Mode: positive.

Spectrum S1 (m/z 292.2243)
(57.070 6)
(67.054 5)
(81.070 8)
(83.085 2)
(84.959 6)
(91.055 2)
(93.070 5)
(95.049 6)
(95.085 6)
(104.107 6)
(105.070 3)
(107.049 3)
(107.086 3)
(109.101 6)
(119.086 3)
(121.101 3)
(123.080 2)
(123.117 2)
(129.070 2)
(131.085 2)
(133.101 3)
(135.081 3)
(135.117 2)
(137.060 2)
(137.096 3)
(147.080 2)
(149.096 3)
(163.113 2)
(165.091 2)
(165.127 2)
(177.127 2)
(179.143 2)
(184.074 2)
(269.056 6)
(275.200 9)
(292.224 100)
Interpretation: Composition C16H31NNaO2+; not identified further. This ion alone may not settle the call. Confidence 0.95. Eluted at 5.8 min.
Fragment ions: m/z 57.070 C4H9+; m/z 67.054 C5H7+; m/z 81.070 C6H9+; m/z 83.085 C6H11+; m/z 91.055 C7H7+; m/z 93.070 C7H9+; m/z 95.049 C6H7O+; m/z 95.085 C7H11+; m/z 104.107 C5H14NO+; m/z 105.070 C8H9+; m/z 107.049 C7H7O+; m/z 107.086 C8H11+; m/z 109.101 C8H13+; m/z 119.086 C9H11+; m/z 121.101 C9H13+; m/z 123.080 C8H11O+; m/z 123.117 C9H15+; m/z 131.085 C10H11+; m/z 133.101 C10H13+; m/z 135.081 C9H11O+; m/z 135.117 C10H15+; m/z 137.096 C9H13O+; m/z 149.096 C10H13O+; m/z 165.127 C11H17O+; m/z 179.143 C12H19O+; m/z 292.224 C16H31NNaO2+ (precursor)

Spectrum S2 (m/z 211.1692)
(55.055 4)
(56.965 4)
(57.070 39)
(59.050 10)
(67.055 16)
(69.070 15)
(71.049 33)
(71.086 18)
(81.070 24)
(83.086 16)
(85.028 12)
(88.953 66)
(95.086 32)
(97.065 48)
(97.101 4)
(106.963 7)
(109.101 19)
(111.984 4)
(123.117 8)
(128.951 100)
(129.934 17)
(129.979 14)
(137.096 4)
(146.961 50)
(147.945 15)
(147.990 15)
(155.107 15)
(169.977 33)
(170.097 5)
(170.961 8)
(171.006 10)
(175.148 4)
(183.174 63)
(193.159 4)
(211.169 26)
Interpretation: Best ion formula, uncertain: C13H23O2+. Confidence 0.69. Eluted at 5.8 min.
Fragment ions: m/z 55.055 C4H7+; m/z 57.070 C4H9+; m/z 59.050 C3H7O+; m/z 67.055 C5H7+; m/z 69.070 C5H9+; m/z 71.049 C4H7O+; m/z 71.086 C5H11+; m/z 81.070 C6H9+; m/z 83.086 C6H11+; m/z 85.028 C4H5O2+; m/z 95.086 C7H11+; m/z 97.065 C6H9O+; m/z 97.101 C7H13+; m/z 109.101 C8H13+; m/z 123.117 C9H15+ (C4H8O2 lost); m/z 137.096 C9H13O+ (C4H10O lost); m/z 155.107 C9H15O2+ (C4H8 lost); m/z 175.148 C13H19+ (2 H2O lost); m/z 183.174 C12H23O+ (CO lost); m/z 193.159 C13H21O+ (H2O lost); m/z 211.169 C13H23O2+ (precursor)

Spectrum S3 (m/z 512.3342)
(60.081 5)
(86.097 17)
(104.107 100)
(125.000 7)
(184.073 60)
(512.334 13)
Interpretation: A weak lead: LPC 16:0;O, C24H50NO8P, [M+H]+. Confidence 0.99. Eluted at 5.8 min.
Fragment ions: m/z 60.081 C3H10N+; m/z 86.097 C5H12N+; m/z 104.107 C5H14NO+; m/z 125.000 C2H6O4P+; m/z 184.073 C5H15NO4P+; m/z 512.334 C24H51NO8P+ (precursor)

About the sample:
Source: Mus musculus
MS platform: Q Exactive
Preparation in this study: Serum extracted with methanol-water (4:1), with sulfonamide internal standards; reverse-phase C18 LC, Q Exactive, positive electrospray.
Sample: material: serum; strain: C57BL/6N; treatment: sleep deprivation; extract: methanol-water (4:1); method: C18 reverse phase, positive mode, Q Exactive
Title: ONR Primary - plasma
Accession: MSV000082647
